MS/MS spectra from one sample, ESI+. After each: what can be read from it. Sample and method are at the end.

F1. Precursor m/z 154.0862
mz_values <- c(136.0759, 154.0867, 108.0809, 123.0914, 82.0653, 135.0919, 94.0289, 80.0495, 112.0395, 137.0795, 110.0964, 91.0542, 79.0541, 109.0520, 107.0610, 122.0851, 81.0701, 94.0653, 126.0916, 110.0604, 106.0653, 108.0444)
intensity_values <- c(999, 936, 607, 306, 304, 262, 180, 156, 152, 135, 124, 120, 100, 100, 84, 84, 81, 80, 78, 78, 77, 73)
annotation <- c("C8H10NO+ (loss of H2O)", "C8H12NO2+ precursor", "C7H10N+ (loss of CH2O2)", NA, "C5H8N+ (loss of C3H4O2)", NA, "C5H4NO+ (loss of C3H8O)", "C5H6N+ (loss of C3H6O2)", "C5H6NO2+ (loss of C3H6)", NA, "C7H12N+ (loss of CO2)", "C7H7+ (loss of CH5NO2)", "C6H7+ (loss of C2H5NO2)", "C6H7NO+•", NA, NA, "C6H9+ (loss of C2H3NO2)", "C6H8N+ (loss of C2H4O2)", "C7H12NO+ (loss of CO)", "C6H8NO+ (loss of C2H4O)", "C7H8N+ (loss of CH4O2)", "C6H6NO+ (loss of C2H6O)")
Call: C8H12NO2+; most likely C8H11NO2 as [M+H]+. No structure assigned. (p = 0.84). Retention 424 s.

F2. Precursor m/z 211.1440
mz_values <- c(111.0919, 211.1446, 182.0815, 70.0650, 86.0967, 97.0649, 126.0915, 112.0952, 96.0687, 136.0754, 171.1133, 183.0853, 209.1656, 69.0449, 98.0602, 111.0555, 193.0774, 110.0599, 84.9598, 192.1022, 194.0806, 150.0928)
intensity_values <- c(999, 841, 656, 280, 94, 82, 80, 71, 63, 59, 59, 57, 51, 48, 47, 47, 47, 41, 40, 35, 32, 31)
annotation <- c("C6H11N2+", "C11H19N2O2+ precursor", NA, "C4H8N+", "C5H12N+", "C6H9O+", "C7H12NO+ (loss of C4H7NO)", NA, NA, "C8H10NO+ (loss of C3H9NO)", "C8H15N2O2+ (loss of C3H4)", NA, NA, "C3H5N2+", "C5H8NO+", "C5H7N2O+", NA, "C6H8NO+", NA, NA, NA, NA)
Call: C11H19N2O2+; most likely C11H18N2O2 as [M+H]+. No structure assigned. (p = 0.77). Retention 328 s.

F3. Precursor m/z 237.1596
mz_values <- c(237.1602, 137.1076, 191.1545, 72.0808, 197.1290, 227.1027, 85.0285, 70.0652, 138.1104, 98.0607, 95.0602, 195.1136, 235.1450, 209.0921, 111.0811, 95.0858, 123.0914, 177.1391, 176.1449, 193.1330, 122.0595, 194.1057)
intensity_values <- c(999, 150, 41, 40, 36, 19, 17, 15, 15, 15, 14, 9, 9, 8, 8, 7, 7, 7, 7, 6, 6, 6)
annotation <- c("C13H21N2O2+ precursor", "C8H13N2+", "C12H19N2+ (loss of CH2O2)", "C4H10N+", "C10H17N2O2+ (loss of C3H4)", NA, "C4H5O2+", "C4H8N+", NA, "C5H8NO+", "C5H7N2+", "C10H15N2O2+ (loss of C3H6)", NA, NA, "C7H11O+", "C7H11+", "C7H11N2+", "C11H17N2+ (loss of C2H4O2)", NA, "C11H17N2O+ (loss of C2H4O)", NA, NA)
Call: C13H21N2O2+; most likely C13H20N2O2 as [M+H]+. No structure assigned. (p = 0.84). Retention 407 s.

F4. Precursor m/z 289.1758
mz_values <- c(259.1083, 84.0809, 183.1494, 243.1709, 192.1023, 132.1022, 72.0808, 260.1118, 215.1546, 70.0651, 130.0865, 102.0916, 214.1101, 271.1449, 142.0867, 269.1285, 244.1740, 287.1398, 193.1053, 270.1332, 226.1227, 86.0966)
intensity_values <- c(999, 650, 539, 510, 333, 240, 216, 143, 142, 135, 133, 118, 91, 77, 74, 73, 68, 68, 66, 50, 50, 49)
annotation <- c(NA, "C5H10N+", "C10H19N2O+", "C12H23N2O3+ (loss of CH2O2)", "C11H14NO2+ (loss of C2H11NO3)", "C6H14NO2+", "C4H10N+", NA, NA, "C4H8N+", "C6H12NO2+", "C5H12NO+", NA, NA, "C7H12NO2+", NA, NA, NA, NA, NA, NA, "C5H12N+")
Call: C13H25N2O5+; most likely C13H24N2O5 as [M+H]+. No structure assigned. (p = 1.00). Retention 418 s.

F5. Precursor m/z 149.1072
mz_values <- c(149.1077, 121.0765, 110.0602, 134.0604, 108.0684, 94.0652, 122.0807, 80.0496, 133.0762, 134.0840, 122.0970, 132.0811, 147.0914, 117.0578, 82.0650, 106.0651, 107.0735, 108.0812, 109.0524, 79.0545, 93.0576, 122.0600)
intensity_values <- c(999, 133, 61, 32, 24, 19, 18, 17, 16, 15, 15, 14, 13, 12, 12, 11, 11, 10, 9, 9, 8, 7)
annotation <- c("C9H13N2+ precursor", "C7H9N2+ (loss of C2H4)", NA, NA, "C6H8N2+•", "C6H8N+ (loss of C3H5N)", NA, "C5H6N+ (loss of C4H7N)", "C8H9N2+ (loss of CH4)", "C8H10N2+•", "C8H12N+ (loss of HCN)", "C9H10N+ (loss of NH3)", NA, NA, "C5H8N+ (loss of C4H5N)", "C7H8N+ (loss of C2H5N)", NA, "C7H10N+ (loss of C2H3N)", NA, "C6H7+ (loss of C3H6N2)", NA, NA)
Call: C9H13N2+; most likely C9H12N2 as [M+H]+. No structure assigned. (p = 0.80). Retention 291 s.

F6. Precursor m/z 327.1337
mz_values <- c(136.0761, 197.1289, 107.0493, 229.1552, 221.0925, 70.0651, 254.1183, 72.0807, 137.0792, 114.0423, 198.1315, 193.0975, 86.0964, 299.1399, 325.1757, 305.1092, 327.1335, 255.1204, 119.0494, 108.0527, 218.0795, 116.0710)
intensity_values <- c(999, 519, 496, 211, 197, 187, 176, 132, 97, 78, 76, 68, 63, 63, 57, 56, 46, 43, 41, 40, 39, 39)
annotation <- c("C8H10NO+", NA, "C7H7O+", NA, "C11H13N2O3+", "C4H8N+", "C16H16NO2+ (loss of C2H3NO2)", "C4H10N+", NA, NA, NA, "C10H13N2O2+", "C5H12N+", "C17H19N2O3+ (loss of CO)", NA, NA, "C18H19N2O4+ precursor", NA, "C8H7O+", NA, NA, NA)
Call: Tentatively O=C1NC(Cc2ccc(O)cc2)C(=O)NC1Cc1ccc(O)cc1 or a related isomer (C18H18N2O4, [M+H]+). (p = 0.59). Retention 403 s.
Ranked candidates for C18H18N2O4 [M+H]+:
O=C1NC(Cc2ccc(O)cc2)C(=O)NC1Cc1ccc(O)cc1, p=59%
none of these, p=41%

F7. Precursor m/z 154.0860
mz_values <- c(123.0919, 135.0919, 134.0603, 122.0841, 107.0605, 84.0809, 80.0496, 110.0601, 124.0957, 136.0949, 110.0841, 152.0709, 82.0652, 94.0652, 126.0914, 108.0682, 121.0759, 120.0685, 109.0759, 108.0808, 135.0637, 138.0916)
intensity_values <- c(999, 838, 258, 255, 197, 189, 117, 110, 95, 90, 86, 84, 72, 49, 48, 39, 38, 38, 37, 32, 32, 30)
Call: Tentative composition C8H12NO2+. Much of the strong signal is not assigned to this ion. Retention 353 s.

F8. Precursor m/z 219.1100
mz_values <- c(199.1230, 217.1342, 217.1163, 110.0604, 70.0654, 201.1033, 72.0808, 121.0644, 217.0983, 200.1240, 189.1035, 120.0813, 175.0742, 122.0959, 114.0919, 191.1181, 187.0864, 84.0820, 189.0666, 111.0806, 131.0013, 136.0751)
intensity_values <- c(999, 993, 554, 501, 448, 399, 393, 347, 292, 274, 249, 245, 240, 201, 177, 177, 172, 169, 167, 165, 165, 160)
annotation <- c(NA, NA, NA, "C6H8NO+", "C4H8N+", "C12H13N2O+ (loss of H2O)", "C4H10N+", "C8H9O+ (loss of C4H6N2O)", NA, NA, "C11H13N2O+ (loss of CH2O)", "C8H10N+ (loss of C4H5NO2)", NA, "C8H12N+ (loss of C4H3NO2)", "C6H12NO+", "C11H15N2O+ (loss of CO)", "C11H11N2O+ (loss of CH4O)", NA, "C10H9N2O2+ (loss of C2H6)", "C7H11O+", NA, "C8H10NO+ (loss of C4H5NO)")
Call: Tentative composition C12H15N2O2+. (p = 0.80). Retention 393 s.

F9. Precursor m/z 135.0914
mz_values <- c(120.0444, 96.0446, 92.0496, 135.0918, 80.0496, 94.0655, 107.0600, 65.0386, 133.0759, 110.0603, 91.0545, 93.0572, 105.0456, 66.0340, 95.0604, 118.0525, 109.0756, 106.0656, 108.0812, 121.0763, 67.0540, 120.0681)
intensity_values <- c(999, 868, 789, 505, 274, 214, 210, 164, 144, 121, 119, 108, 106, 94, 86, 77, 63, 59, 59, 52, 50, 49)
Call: C8H11N2+; most likely C8H10N2 as [M+H]+. No structure assigned. Retention 349 s.

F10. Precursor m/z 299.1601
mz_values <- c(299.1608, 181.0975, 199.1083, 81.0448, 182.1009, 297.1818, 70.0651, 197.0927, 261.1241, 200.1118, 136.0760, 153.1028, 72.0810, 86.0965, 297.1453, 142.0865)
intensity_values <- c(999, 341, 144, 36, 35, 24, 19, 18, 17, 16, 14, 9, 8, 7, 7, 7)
annotation <- c("C14H23N2O5+ precursor", "C9H13N2O2+", "C9H15N2O3+", "C4H5N2+", NA, NA, "C4H8N+", "C9H13N2O3+", NA, NA, "C8H10NO+", NA, NA, NA, NA, NA)
Call: Tentative composition C14H23N2O5+. (p = 0.51). Retention 348 s.

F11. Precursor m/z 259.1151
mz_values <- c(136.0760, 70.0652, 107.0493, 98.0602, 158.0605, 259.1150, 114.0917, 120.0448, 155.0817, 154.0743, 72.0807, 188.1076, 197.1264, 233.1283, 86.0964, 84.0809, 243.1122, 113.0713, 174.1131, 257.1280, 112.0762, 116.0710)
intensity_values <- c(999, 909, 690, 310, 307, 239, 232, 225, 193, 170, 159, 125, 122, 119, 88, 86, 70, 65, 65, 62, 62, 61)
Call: Fragments with one fitting formula: 116.0710 C5H10NO2+, 113.0713 C5H9N2O+, 112.0762 C6H10NO+, 86.0964 C5H12N+, 84.0809 C5H10N+, 72.0807 C4H10N+, 70.0652 C4H8N+. Retention 405 s.

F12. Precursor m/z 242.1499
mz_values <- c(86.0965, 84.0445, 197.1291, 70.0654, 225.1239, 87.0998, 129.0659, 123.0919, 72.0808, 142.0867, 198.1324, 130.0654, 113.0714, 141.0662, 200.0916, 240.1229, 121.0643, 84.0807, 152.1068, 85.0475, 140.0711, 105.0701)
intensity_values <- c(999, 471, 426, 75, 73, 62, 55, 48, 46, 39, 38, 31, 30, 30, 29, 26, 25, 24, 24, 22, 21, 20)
annotation <- c("C5H12N+", "C4H6NO+", "C10H17N2O2+ (loss of CH3NO)", "C4H8N+", "C11H17N2O3+ (loss of NH3)", NA, "C5H9N2O2+", "C7H11N2+", "C4H10N+", NA, NA, NA, NA, NA, NA, NA, NA, NA, NA, NA, NA, NA)
Call: Tentatively CC(C)CC1NC(=O)C(CCC(N)=O)NC1=O or a related isomer (C11H19N3O3, [M+H]+). (p = 0.61). Retention 342 s.
Ranked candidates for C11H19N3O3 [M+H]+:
CC(C)CC1NC(=O)C(CCC(N)=O)NC1=O, p=61%
none of these, p=39%

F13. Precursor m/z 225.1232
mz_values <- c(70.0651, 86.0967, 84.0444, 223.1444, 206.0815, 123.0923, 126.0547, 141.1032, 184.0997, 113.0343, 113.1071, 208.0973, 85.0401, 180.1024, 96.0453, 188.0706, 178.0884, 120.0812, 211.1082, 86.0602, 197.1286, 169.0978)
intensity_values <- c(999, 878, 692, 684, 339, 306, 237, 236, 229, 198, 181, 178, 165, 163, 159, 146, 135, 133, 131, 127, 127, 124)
annotation <- c("C4H8N+", "C5H12N+", "C4H6NO+", NA, NA, "C7H11N2+", "C6H8NO2+ (loss of C5H9NO)", "C7H13N2O+ (loss of C4H4O2)", NA, "C4H5N2O2+", "C6H13N2+", "C11H14NO3+ (loss of NH3)", "C3H5N2O+", "C10H14NO2+ (loss of CH3NO)", "C5H6NO+", NA, NA, "C8H10N+", "C10H15N2O3+ (loss of CH2)", "C4H8NO+", "C10H17N2O2+ (loss of CO)", "C8H13N2O2+ (loss of C3H4O)")
Call: C11H17N2O3+; most likely C11H16N2O3 as [M+H]+. No structure assigned. (p = 0.85). Retention 340 s.

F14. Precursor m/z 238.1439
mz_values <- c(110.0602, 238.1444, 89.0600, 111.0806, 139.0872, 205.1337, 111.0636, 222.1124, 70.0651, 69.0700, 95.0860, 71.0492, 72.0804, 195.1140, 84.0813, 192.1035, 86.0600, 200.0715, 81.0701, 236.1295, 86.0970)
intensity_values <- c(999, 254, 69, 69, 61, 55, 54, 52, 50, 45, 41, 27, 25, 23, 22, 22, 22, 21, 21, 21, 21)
annotation <- c("C6H8NO+", "C13H20NO3+ precursor", NA, "C7H11O+", NA, NA, NA, "C12H16NO3+ (loss of CH4)", "C4H8N+", "C5H9+", "C7H11+", NA, NA, NA, NA, NA, NA, NA, NA, NA, NA)
Call: Tentative composition C13H20NO3+. (p = 0.90). Retention 298 s.

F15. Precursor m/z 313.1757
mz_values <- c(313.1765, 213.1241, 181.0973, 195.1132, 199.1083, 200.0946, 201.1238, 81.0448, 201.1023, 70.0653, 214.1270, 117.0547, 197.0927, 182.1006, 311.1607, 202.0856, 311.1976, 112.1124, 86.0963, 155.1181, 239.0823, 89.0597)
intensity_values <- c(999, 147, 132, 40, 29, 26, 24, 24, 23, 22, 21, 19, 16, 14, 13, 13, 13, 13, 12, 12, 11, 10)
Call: Candidate ion formulas, none certain: C15H25N2O5+ (85% of fragment height). Fragments with one fitting formula: 117.0547 C5H9O3+, 112.1124 C7H14N+, 89.0597 C4H9O2+, 86.0963 C5H12N+, 81.0448 C4H5N2+, 70.0653 C4H8N+. Retention 440 s.

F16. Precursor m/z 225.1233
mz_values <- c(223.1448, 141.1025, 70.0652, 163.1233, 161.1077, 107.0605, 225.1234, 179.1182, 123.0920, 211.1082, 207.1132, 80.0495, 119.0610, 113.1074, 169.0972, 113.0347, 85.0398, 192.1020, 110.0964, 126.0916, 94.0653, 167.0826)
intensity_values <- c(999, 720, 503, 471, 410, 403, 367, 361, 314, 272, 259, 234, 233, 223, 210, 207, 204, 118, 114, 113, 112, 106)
annotation <- c(NA, "C7H13N2O+ (loss of C4H4O2)", "C4H8N+", "C10H15N2+ (loss of CH2O3)", "C10H13N2+ (loss of CH2O2 + H2O)", "C6H7N2+", "C11H17N2O3+ precursor", "C10H15N2O+ (loss of CH2O2)", "C7H11N2+", "C10H15N2O3+ (loss of CH2)", "C11H15N2O2+ (loss of H2O)", "C5H6N+", "C7H7N2+", "C6H13N2+", "C8H13N2O2+ (loss of C3H4O)", "C4H5N2O2+", "C3H5N2O+", NA, "C7H12N+", "C7H12NO+ (loss of C4H5NO2)", "C6H8N+", "C8H11N2O2+ (loss of C3H6O)")
Call: C11H17N2O3+; most likely C11H16N2O3 as [M+H]+. No structure assigned. (p = 0.82). Retention 313 s.

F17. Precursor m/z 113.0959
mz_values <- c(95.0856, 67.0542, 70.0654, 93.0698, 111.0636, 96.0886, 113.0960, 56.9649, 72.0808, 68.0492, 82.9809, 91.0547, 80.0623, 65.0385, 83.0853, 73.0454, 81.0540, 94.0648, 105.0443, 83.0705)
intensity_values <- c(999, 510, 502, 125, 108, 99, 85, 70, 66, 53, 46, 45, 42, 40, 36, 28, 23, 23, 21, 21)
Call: Neutral losses: H2O to 95.0856, C2H6O to 67.0542. Fragments with one fitting formula: 95.0856 C7H11+, 72.0808 C4H10N+, 70.0654 C4H8N+, 68.0492 C4H6N+, 67.0542 C5H7+. Retention 361 s.

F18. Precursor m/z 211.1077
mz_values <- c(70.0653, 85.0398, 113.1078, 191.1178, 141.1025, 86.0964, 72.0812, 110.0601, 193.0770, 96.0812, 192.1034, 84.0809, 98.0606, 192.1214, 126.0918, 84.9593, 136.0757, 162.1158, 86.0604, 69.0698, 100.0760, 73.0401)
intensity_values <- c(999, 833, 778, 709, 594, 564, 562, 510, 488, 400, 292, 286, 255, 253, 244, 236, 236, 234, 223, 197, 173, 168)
annotation <- c("C4H8N+", "C3H5N2O+", "C6H13N2+ (loss of C4H2O3)", NA, "C7H13N2O+ (loss of C3H2O2)", "C5H12N+", "C4H10N+", "C6H8NO+", NA, "C6H10N+", NA, "C5H10N+", "C5H8NO+", NA, "C7H12NO+ (loss of C3H3NO2)", NA, "C8H10NO+ (loss of C2H5NO2)", NA, "C4H8NO+", "C5H9+", "C5H10NO+", "C2H5N2O+")
Call: C10H15N2O3+; most likely C10H14N2O3 as [M+H]+. No structure assigned. (p = 0.72). Retention 302 s.

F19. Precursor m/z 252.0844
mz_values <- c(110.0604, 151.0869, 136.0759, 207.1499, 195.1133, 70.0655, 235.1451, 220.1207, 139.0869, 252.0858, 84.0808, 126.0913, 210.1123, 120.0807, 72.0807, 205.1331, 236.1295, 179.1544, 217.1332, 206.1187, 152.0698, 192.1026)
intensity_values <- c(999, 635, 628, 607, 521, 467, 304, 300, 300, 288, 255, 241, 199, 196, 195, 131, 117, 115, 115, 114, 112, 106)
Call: Tentative composition C10H15NNaO5+. Another ion of the same compound would help confirm this. Retention 322 s.

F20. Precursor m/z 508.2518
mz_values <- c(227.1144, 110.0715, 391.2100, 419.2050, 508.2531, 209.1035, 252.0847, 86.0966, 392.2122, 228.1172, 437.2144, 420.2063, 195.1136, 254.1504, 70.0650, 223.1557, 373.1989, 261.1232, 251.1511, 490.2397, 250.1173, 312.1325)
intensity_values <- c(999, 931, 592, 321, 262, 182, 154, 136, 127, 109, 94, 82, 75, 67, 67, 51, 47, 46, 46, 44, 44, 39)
annotation <- c(NA, "C5H8N3+", "C18H27N6O4+", "C19H27N6O5+ (loss of C3H7NO2)", "C22H34N7O7+ precursor", NA, NA, "C5H12N+", NA, NA, "C19H29N6O6+ (loss of C3H5NO)", NA, "C10H15N2O2+", "C12H20N3O3+", "C4H8N+", NA, NA, "C14H17N2O3+", "C12H19N4O2+", "C22H32N7O6+ (loss of H2O)", NA, NA)
Call: C22H34N7O7+; most likely C22H33N7O7 as [M+H]+. No structure assigned. (p = 0.86). Retention 321 s.
Ranked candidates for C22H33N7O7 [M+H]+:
CC(C)CC(NC(=O)CNC(=O)C1CCC(=O)N1)C(=O)NC(Cc1cnc[nH]1)C(=O)NC(C)C(=O)O (in silico), p=12%
CCC(C)C(NC(=O)CNC(=O)C1CCC(=O)N1)C(=O)NC(Cc1cnc[nH]1)C(=O)NC(C)C(=O)O (in silico), p=7%
none of these, p=81%

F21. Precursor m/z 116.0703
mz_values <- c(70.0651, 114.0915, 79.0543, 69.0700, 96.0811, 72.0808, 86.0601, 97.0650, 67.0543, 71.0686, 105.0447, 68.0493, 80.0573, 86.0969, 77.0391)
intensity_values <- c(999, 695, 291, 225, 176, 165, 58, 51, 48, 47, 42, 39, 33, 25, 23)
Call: Likely Proline, O=C(O)C1CCCN1 (C5H9NO2, [M+H]+). Retention 415 s.

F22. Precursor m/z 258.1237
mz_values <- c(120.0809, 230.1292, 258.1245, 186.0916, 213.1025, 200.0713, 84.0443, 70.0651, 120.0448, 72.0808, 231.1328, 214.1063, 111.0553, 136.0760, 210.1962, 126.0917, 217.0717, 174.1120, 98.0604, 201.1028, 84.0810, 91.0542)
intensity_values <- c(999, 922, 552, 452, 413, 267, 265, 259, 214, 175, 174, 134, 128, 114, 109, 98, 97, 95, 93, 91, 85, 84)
annotation <- c("C8H10N+", "C13H16N3O+ (loss of CO)", "C14H16N3O2+ precursor", "C12H12NO+ (loss of C2H4N2O)", "C13H13N2O+ (loss of CH3NO)", "C12H10NO2+ (loss of C2H6N2)", "C4H6NO+", "C4H8N+", "C7H6NO+", "C4H10N+", NA, NA, "C5H7N2O+", "C8H10NO+", NA, "C7H12NO+", NA, NA, "C5H8NO+", "C12H13N2O+ (loss of C2H3NO)", "C5H10N+", "C7H7+")
Call: C14H16N3O2+; most likely C14H15N3O2 as [M+H]+. No structure assigned. (p = 0.82). Retention 422 s.
Ranked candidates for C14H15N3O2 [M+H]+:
3-[(2R,5R)-5-benzyl-3,6-dioxopiperazin-2-yl]propanenitrile, N#CCCC1NC(=O)C(Cc2ccccc2)NC1=O, p=13%
none of these, p=87%

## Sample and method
Acquired on: maXis
Preparation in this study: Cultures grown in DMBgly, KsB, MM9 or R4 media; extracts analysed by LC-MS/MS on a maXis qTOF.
Sample: medium: R4; run type: medium control
Title: Dataset Creation from GNPS Molcular Networking - Pseudomonas, streptomycetes, and Nocardia spp.
